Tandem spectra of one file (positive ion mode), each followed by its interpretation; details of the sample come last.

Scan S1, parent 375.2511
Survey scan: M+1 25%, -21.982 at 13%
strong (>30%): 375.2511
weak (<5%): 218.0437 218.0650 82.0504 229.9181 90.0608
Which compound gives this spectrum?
Tentative composition C21H36NaO4+. A better scan would help confirm this. RT = 95 s CE 30.

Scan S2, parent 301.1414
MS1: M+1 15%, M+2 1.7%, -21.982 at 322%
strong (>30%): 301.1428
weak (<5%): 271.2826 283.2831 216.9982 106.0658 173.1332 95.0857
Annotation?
Composition C16H22NaO4+; not identified further. This ion alone may not settle the call. RT = 90 s CE 30.

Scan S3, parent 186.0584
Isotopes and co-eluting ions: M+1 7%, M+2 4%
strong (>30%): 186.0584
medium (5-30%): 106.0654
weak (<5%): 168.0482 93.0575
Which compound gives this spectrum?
Tentative composition C8H12NO2S+. This spectrum alone may not be enough to confirm it. RT = 90 s CE 30.
Fragment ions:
  93.0575 = C6H7N+•
  106.0654 = C7H8N+ (loss of CH4O2S)
  168.0482 = C8H10NOS+ (loss of H2O)
  186.0584 = precursor

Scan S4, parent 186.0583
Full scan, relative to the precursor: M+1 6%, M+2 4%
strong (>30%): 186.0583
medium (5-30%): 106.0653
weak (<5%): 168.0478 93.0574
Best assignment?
Tentative composition C8H12NO2S+. This spectrum alone may not be enough to confirm it. RT = 92 s CE 30.
Fragment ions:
  93.0574 = C6H7N+•
  106.0653 = C7H8N+ (loss of CH4O2S)
  168.0478 = C8H10NOS+ (loss of H2O)
  186.0583 = precursor

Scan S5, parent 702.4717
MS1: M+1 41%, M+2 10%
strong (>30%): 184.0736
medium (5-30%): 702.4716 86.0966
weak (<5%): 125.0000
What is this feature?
Tentative composition C37H69NO9P+. RT = 96 s CE 30.
Fragment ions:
  86.0966 = C5H12N+
  184.0736 = C5H15NO4P+
  702.4716 = precursor

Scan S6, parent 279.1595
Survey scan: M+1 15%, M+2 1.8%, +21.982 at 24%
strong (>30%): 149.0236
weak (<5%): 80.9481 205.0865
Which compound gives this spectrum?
Tentatively Dibutyl phthalate, CCCCOC(=O)c1ccccc1C(=O)OCCCC or a related isomer (C16H22O4, [M+H]+). Class: Benzene and substituted derivatives. RT = 96 s CE 30.
Possible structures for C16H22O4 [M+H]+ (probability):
  47% Dibutyl phthalate, CCCCOC(=O)c1ccccc1C(=O)OCCCC
  4% Diisobutyl phthalate, CC(C)COC(=O)c1ccccc1C(=O)OCC(C)C
  4% Octyl hydrogen phthalate, CCCCCCCCOC(=O)c1ccccc1C(=O)O
  45% not listed
Fragment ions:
  149.0236 = C8H5O3+ (loss of C8H18O)

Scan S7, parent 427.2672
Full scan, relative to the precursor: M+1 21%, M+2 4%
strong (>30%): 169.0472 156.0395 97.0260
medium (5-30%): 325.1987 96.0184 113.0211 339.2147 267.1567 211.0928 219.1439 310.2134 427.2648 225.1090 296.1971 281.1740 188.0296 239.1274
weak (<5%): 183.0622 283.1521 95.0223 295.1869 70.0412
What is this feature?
Tentative composition C21H40NaO7+. A better scan would help confirm this. RT = 98 s CE 30.
Fragment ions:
  97.0260 = C3H6NaO2+
  113.0211 = C3H6NaO3+
  169.0472 = C6H10NaO4+
  183.0622 = C7H12NaO4+
  267.1567 = C13H24NaO4+ (loss of C8H16O3)
  283.1521 = C13H24NaO5+ (loss of C8H16O2)
  325.1987 = C16H30NaO5+ (loss of C5H10O2)
  339.2147 = C17H32NaO5+ (loss of C4H8O2)
  427.2648 = precursor

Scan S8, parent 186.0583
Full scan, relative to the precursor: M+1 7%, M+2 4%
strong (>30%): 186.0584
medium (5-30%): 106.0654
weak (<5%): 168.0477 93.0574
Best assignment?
Tentative composition C8H12NO2S+. This spectrum alone may not be enough to confirm it. RT = 95 s CE 30.
Fragment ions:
  93.0574 = C6H7N+•
  106.0654 = C7H8N+ (loss of CH4O2S)
  168.0477 = C8H10NOS+ (loss of H2O)
  186.0584 = precursor

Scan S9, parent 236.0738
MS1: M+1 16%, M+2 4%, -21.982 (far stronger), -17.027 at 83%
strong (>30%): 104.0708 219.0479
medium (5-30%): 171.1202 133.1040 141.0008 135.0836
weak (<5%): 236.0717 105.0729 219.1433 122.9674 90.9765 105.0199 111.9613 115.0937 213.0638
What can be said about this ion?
Tentative composition C12H14NO2S+. This ion alone may not settle the call. RT = 94 s CE 30.
Fragment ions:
  141.0008 = C6H5O2S+ (loss of C6H9N)
  219.0479 = C12H11O2S+ (loss of NH3)
  236.0717 = precursor

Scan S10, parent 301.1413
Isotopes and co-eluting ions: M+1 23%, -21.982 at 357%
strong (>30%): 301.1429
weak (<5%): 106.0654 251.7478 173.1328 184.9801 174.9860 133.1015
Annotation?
Composition C16H22NaO4+; not identified further. This ion alone may not settle the call. RT = 96 s CE 30.

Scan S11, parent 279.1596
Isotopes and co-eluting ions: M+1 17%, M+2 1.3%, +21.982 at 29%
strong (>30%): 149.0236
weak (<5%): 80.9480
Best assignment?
C16H23O4+; most likely C16H22O4 as [M+H]+. No structure assigned. RT = 89 s CE 30.
Possible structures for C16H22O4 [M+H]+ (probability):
  41% Dibutyl phthalate, CCCCOC(=O)c1ccccc1C(=O)OCCCC
  59% not listed
Fragment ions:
  149.0236 = C8H5O3+ (loss of C8H18O)

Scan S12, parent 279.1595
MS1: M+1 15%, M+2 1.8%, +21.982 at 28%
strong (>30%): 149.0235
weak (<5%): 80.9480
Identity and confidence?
Tentatively Dibutyl phthalate, CCCCOC(=O)c1ccccc1C(=O)OCCCC or a related isomer (C16H22O4, [M+H]+). Class: Benzene and substituted derivatives. RT = 91 s CE 30.
Possible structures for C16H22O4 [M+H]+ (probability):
  41% Dibutyl phthalate, CCCCOC(=O)c1ccccc1C(=O)OCCCC
  4% Octyl hydrogen phthalate, CCCCCCCCOC(=O)c1ccccc1C(=O)O
  3% Diisobutyl phthalate, CC(C)COC(=O)c1ccccc1C(=O)OCC(C)C
  52% not listed
Fragment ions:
  149.0235 = C8H5O3+ (loss of C8H18O)

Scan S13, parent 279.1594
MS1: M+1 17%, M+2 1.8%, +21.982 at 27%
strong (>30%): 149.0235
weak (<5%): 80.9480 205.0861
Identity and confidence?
Tentatively Dibutyl phthalate, CCCCOC(=O)c1ccccc1C(=O)OCCCC or a related isomer (C16H22O4, [M+H]+). Class: Benzene and substituted derivatives. RT = 94 s CE 30.
Possible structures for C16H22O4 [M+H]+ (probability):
  41% Dibutyl phthalate, CCCCOC(=O)c1ccccc1C(=O)OCCCC
  4% Diisobutyl phthalate, CC(C)COC(=O)c1ccccc1C(=O)OCC(C)C
  3% Octyl hydrogen phthalate, CCCCCCCCOC(=O)c1ccccc1C(=O)O
  52% not listed
Fragment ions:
  149.0235 = C8H5O3+ (loss of C8H18O)

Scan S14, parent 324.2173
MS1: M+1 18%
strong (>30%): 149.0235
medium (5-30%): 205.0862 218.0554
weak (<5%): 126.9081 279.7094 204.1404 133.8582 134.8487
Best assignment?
C18H30NO4+; most likely C18H26O4 as [M+NH4]+. No structure assigned. RT = 92 s CE 30.
Possible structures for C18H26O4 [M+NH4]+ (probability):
  11% 1-O-butyl 2-O-hexyl benzene-1,2-dicarboxylate, CCCCCCOC(=O)c1ccccc1C(=O)OCCCC
  89% not listed
Fragment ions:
  149.0235 = C8H5O3+ (loss of C10H25NO)

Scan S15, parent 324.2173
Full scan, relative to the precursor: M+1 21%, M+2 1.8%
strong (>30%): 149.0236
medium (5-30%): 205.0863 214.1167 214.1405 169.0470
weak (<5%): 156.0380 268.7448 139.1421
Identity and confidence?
C18H30NO4+; most likely C18H26O4 as [M+NH4]+. No structure assigned. Class: Benzene and substituted derivatives. RT = 95 s CE 30.
Fragment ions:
  149.0236 = C8H5O3+ (loss of C10H25NO)

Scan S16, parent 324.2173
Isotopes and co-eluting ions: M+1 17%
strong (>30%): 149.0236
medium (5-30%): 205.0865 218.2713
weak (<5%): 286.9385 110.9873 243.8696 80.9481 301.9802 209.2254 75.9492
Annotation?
Composition C18H30NO4+; not identified further. A better scan would help confirm this. RT = 97 s CE 30.
Fragment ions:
  149.0236 = C8H5O3+ (loss of C10H25NO)

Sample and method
Species: Arabidopsis thaliana
MS platform: Thermo Q Exactive HF hybrid Orbitrap
Material: plant tissue
Method: lipidomics, CSH C18, positive mode
Dataset: Arabidopsis Nit1 knockout metabolomics
Repository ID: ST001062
